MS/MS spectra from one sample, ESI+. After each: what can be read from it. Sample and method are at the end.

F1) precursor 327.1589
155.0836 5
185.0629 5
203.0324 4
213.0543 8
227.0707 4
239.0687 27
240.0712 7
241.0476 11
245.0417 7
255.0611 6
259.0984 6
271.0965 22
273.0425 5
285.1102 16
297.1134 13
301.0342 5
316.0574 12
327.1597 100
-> The ion is C20H23O4+. This scan alone may not settle the call. Elutes at 4.2 min.

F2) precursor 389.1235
231.0658 2 C13H11O4+
260.0676 3 C14H12O5+•
298.0443 3
313.0716 7 C17H13O6+
328.0981 2
331.0853 5
341.0687 4
343.0450 4
343.0777 3
355.0800 3 C19H15O7+
356.0912 3
357.0936 2
358.0702 2
359.0750 27 C18H15O8+
360.0770 7
373.0892 5
374.0979 4 C19H18O8+•
389.1232 100 precursor
-> Ion C20H21O8+, likely [M+H]+ of C20H20O8; structure open. Class: Flavonoids. Elutes at 4.4 min.
Ranked candidates for C20H20O8 [M+H]+: COc1cc(OC)cc(-c2oc3cc(OC)c(O)c(OC)c3c(=O)c2OC)c1 8%; Artemetin, COc1ccc(-c2oc3cc(OC)c(OC)c(O)c3c(=O)c2OC)cc1OC 3%; not listed 89%

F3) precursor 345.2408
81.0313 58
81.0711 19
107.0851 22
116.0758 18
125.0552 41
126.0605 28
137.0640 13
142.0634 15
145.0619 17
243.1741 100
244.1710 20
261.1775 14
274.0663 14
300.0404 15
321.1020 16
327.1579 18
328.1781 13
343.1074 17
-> Tentative composition C20H34NaO3+. Some main peaks are unassigned, so the spectrum may be mixed. Elutes at 4.3 min.

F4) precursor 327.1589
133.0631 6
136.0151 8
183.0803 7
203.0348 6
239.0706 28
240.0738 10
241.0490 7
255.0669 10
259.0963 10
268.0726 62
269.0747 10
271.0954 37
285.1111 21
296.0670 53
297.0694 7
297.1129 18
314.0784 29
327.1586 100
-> Ion C20H23O4+, likely [M+H]+ of C20H22O4; structure open. Elutes at 4.4 min.

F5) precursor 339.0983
239.0599 2
244.0606 2 C13H10NO4+
250.0717 4 C12H12NO5+
265.0955 3
267.0760 2 C15H11N2O3+
268.0822 6
278.0748 2
282.0706 3
283.1064 5 C16H15N2O3+
294.0788 3
295.0700 5 C16H11N2O4+
296.0831 6
306.1173 3
311.0670 3 C16H11N2O5+
311.1042 49 C17H15N2O4+
312.1118 7
313.1083 2
339.0986 100 precursor
-> Tentative composition C18H15N2O5+. Elutes at 4.5 min.
Ranked candidates: minocromil, CCCc1c2nc(C(=O)O)cc(NC)c2cc2c(=O)cc(C(=O)O)oc12 as [M+H-H2O]+ 24%; COc1cc(-c2cnc3cc4c(cc3c2N)OCO4)c(C=O)cc1O as [M+H]+ 6%; not listed 70%

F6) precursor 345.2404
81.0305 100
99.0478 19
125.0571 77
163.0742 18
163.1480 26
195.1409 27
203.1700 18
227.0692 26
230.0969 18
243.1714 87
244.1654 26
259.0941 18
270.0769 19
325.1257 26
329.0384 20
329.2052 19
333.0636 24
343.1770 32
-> Tentative composition C20H34NaO3+. Some main peaks are unassigned, so the spectrum may be mixed. Elutes at 4.5 min.

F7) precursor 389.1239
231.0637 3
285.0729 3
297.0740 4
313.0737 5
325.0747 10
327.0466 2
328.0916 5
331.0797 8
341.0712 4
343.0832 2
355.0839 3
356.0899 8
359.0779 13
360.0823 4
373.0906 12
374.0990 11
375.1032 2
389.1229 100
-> The ion is C20H21O8+. This scan alone may not settle the call. Elutes at 4.2 min.

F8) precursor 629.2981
118.0659 12 C8H8N+
120.0800 40 C8H10N+
134.0596 12 C8H8NO+
136.0759 14 C8H10NO+
146.0587 52 C7H6N4+•
147.0918 12 C9H11N2+
156.1011 14 C8H14NO2+
201.1014 18 C12H13N2O+
209.0811 43 C11H13O4+
210.0841 12
257.1635 17
293.1298 25 C18H17N2O2+
301.1574 11
309.1272 11 C23H17O+
474.2028 36 C27H28N3O5+
475.2029 13
627.2983 14
629.2981 100 precursor
-> Tentative composition C35H41N4O7+. This scan alone may not settle the call. Elutes at 4.2 min.

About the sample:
Organism: Citrus sinensis
Acquired on: maXis 4G
Preparation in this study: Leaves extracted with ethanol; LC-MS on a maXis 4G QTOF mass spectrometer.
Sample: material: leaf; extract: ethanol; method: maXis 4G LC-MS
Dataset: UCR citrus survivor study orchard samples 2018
Tags: citrus, greening, HLB, leaf, orchard, florida
